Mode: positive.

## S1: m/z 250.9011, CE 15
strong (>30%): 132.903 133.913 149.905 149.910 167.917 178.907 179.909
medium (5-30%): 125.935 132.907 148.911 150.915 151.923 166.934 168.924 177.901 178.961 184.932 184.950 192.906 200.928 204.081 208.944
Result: Likely inorganic or metal-containing ion. A better scan would help confirm this. Observed at 14 s.

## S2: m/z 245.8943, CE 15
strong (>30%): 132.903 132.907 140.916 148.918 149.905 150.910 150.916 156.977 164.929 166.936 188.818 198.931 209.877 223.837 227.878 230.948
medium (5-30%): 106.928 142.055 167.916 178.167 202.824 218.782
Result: Likely inorganic or metal-containing ion. A better scan would help confirm this. Observed at 7 s.

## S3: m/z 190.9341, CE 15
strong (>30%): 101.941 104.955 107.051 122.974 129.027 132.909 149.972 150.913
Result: Likely inorganic or metal-containing ion. A better scan would help confirm this. Observed at 25 s.

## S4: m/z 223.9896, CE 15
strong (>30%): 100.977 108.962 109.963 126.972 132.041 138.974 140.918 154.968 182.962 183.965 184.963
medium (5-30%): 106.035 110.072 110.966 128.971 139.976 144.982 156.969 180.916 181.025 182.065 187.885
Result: Likely inorganic or metal-containing ion. A better scan would help confirm this. Observed at 35 s.

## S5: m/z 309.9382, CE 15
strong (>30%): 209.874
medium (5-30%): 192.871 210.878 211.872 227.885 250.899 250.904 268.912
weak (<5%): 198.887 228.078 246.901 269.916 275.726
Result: Likely inorganic or metal-containing ion. Observed at 18 s.

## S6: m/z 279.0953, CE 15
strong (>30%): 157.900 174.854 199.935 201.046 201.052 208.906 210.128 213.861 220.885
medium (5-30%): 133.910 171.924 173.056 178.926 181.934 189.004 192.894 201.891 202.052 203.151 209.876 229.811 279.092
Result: Ion formula C18H16OP+; adduct and structure open. A better scan would help confirm this. Some main peaks are unassigned, so the spectrum may be mixed. The spectrum may be mixed. Observed at 16 s.

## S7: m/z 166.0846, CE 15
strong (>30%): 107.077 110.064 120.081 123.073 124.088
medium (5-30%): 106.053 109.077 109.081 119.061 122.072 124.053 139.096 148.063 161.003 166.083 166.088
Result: Tentative composition C7H13NNaO2+. A better scan would help confirm this. Some main peaks are unassigned, so the spectrum may be mixed. Observed at 44 s.

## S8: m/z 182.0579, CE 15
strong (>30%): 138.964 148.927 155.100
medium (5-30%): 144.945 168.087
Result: Tentative composition C5H13NO4P+. Some main peaks are unassigned, so the spectrum may be mixed. The spectrum may be mixed. Observed at 13 s.

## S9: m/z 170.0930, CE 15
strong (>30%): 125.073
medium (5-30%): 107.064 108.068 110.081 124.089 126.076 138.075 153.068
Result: Ion formula C7H12N3O2+; adduct and structure open. A better scan would help confirm this. Some main peaks are unassigned, so the spectrum may be mixed. Observed at 41 s.

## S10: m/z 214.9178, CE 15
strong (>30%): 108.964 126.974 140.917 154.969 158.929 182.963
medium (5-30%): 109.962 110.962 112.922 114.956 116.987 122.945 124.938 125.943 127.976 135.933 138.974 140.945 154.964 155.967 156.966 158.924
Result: Likely inorganic or metal-containing ion. Observed at 33 s.

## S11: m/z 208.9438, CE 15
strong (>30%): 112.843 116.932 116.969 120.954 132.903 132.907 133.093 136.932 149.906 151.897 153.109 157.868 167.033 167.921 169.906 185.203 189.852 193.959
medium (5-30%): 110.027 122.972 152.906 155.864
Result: Likely inorganic or metal-containing ion. A better scan would help confirm this. Observed at 15 s.

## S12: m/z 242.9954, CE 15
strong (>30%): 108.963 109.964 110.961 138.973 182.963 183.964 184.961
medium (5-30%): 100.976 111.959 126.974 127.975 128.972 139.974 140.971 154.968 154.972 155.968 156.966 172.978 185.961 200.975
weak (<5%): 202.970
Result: Likely inorganic or metal-containing ion. Observed at 35 s.

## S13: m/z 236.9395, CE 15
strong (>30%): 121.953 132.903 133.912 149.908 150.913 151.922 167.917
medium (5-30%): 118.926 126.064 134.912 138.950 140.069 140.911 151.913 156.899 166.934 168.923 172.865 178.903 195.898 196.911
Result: Likely inorganic or metal-containing ion. Observed at 13 s.

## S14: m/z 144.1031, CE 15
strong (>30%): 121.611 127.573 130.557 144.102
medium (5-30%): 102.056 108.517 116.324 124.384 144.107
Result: Tentative composition C7H14NO2+. A better scan would help confirm this. Some main peaks are unassigned, so the spectrum may be mixed. Observed at 23 s.

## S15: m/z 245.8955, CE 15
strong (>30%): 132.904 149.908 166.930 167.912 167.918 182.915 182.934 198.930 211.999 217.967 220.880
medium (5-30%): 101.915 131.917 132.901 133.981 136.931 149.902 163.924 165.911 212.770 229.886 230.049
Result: Likely inorganic or metal-containing ion. A better scan would help confirm this. Observed at 27 s.

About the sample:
MS platform: Waters SYNAPT G2-S
